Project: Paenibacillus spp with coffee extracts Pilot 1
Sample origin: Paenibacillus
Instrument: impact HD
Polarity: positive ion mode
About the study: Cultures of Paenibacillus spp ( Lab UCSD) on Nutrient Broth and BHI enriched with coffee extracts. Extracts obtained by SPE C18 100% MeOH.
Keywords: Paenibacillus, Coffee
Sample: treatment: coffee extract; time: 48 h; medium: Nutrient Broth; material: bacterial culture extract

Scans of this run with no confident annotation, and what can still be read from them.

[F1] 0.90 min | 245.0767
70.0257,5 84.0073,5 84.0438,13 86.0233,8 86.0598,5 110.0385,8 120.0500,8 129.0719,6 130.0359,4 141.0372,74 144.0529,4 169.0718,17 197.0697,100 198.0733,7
Small ions: 86.0233 C3H4NO2+, 84.0438 C4H6NO+, 84.0073 C3H2NO2+.

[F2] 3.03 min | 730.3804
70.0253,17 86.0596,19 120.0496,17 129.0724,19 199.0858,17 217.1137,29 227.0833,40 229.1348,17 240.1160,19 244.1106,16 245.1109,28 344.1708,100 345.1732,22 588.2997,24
Small ions: 86.0596 C4H8NO+.

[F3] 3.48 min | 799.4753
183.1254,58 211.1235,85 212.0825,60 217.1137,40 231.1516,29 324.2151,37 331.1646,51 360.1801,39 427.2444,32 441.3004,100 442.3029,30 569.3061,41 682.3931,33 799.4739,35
Not annotated.

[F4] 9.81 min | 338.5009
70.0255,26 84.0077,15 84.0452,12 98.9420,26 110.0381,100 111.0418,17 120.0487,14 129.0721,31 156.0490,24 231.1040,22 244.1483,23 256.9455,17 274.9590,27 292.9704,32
Small ions: 84.0452 C4H6NO+, 84.0077 C3H2NO2+.
